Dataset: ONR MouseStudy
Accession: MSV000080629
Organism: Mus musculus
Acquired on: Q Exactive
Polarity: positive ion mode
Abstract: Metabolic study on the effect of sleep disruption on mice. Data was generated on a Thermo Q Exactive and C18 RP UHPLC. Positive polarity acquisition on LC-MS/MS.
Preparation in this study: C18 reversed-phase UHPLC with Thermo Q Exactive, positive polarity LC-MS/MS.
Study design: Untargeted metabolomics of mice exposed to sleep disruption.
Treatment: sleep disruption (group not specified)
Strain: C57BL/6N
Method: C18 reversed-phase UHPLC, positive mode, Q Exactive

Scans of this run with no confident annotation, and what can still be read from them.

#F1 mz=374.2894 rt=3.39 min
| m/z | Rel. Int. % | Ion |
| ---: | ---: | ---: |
| 62.0605 | 7 | C2H8NO+ |
| 67.0546 | 4 | C5H7+ |
| 70.0654 | 7 | C4H8N+ |
| 81.0700 | 11 | C6H9+ |
| 88.0758 | 100 | C4H10NO+ |
| 89.0791 | 5 |  |
| 93.0699 | 6 | C7H9+ |
| 95.0492 | 4 | C6H7O+ |
| 95.0856 | 11 | C7H11+ |
| 105.0700 | 6 | C8H9+ |
| 107.0855 | 14 | C8H11+ |
| 109.1011 | 8 | C8H13+ |
| 119.0856 | 11 | C9H11+ |
| 121.1012 | 8 |  |
| 123.1168 | 5 | C9H15+ |
| 133.1013 | 11 | C10H13+ |
| 135.1169 | 7 | C10H15+ |
| 145.1012 | 8 | C11H13+ |
| 147.1169 | 10 | C11H15+ |
| 149.1329 | 4 | C11H17+ |
| 159.1169 | 10 | C12H15+ |
| 161.1330 | 6 | C12H17+ |
| 173.1326 | 5 | C13H17+ |
| 188.1646 | 33 | C10H22NO2+ |
| 189.1679 | 5 |  |
| 199.1484 | 4 | C15H19+ |
| 211.1484 | 11 |  |
| 213.1646 | 6 |  |
| 229.1583 | 4 |  |
| 234.0229 | 5 |  |
| 247.1691 | 11 |  |
| 261.1848 | 6 | C17H25O2+ |
| 337.2516 | 8 |  |
| 355.2630 | 28 |  |
| 356.2666 | 11 |  |
| 374.2871 | 13 | C20H40NO5+ (precursor) |
What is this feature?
Tentative composition C20H40NO5+. This scan alone may not settle the call.

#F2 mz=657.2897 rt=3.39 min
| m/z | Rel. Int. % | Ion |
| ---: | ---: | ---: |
| 70.0656 | 16 | C4H8N+ |
| 72.0811 | 13 | C4H10N+ |
| 84.0809 | 5 | C5H10N+ |
| 86.0965 | 19 | C5H12N+ |
| 107.0860 | 4 |  |
| 116.0706 | 4 | C5H10NO2+ |
| 120.0806 | 4 |  |
| 124.0760 | 4 |  |
| 163.0605 | 19 |  |
| 166.0870 | 4 | C9H12NO2+ |
| 177.0546 | 4 | C10H9O3+ |
| 180.1021 | 12 | C10H14NO2+ |
| 204.0636 | 7 | C9H11NNaO3+ |
| 205.0708 | 19 |  |
| 213.0415 | 3 |  |
| 227.0548 | 14 |  |
| 301.1535 | 5 |  |
| 313.1503 | 25 |  |
| 317.1251 | 21 |  |
| 318.1315 | 14 |  |
| 319.1065 | 13 |  |
| 320.1093 | 6 |  |
| 329.1450 | 20 |  |
| 361.1161 | 100 |  |
| 362.1213 | 28 |  |
| 392.1883 | 4 |  |
| 393.1427 | 15 |  |
| 485.1916 | 12 |  |
| 486.1998 | 11 |  |
| 501.1852 | 19 | C28H30NaO7+ |
| 502.1905 | 4 |  |
| 581.2733 | 6 |  |
| 625.2628 | 44 | C33H38N4NaO7+ |
| 626.2653 | 17 |  |
| 645.7141 | 4 |  |
| 657.2859 | 29 | C34H42N4NaO8+ (precursor) |
What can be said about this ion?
Likely formula C34H42N4O8 ([M+Na]+, ion C34H42N4NaO8+). Likely class: Tetrapyrroles and derivatives.
Possible structures for C34H42N4O8 [M+Na]+ (probability): CCC1=C(C)C(Cc2[nH]c(C3c4[nH]c(CC5NC(=O)C(C)=C5CCO)c(C)c4C(=O)C3C(=O)OC)c(CCC(=O)O)c2C)NC1=O (in silico) 16% | not listed 84%

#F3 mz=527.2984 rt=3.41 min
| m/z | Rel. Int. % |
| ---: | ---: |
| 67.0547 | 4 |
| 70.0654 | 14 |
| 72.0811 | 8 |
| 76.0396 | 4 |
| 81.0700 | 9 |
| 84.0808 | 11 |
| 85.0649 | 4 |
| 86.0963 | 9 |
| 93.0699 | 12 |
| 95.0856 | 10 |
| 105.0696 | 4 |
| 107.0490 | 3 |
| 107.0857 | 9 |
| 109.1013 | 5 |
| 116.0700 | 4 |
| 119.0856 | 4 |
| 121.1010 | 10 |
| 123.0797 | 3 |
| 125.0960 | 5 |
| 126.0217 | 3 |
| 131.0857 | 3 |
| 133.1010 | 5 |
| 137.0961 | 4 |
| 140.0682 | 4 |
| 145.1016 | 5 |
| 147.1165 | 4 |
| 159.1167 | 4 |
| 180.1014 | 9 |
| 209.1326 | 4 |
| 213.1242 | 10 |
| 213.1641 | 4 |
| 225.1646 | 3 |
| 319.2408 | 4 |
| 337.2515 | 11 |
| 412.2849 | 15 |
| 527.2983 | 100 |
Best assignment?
Low-mass fragments fit 159.1167 C12H15+, 147.1165 C11H15+, 145.1016 C11H13+, 133.1010 C10H13+, 131.0857 C10H11+, 119.0856 C9H11+, 116.0700 C5H10NO2+, 109.1013 C8H13+, 107.0857 C8H11+, 105.0696 C8H9+, 95.0856 C7H11+, 93.0699 C7H9+, 86.0963 C5H12N+, 84.0808 C5H10N+, 81.0700 C6H9+, 76.0396 C2H6NO2+, 72.0811 C4H10N+, 70.0654 C4H8N+, 67.0547 C5H7+. Commonly read as 86.0963 (leucine or isoleucine immonium), 84.0808 (lysine or pipecolate immonium), 70.0654 (proline immonium), though other structures fit.
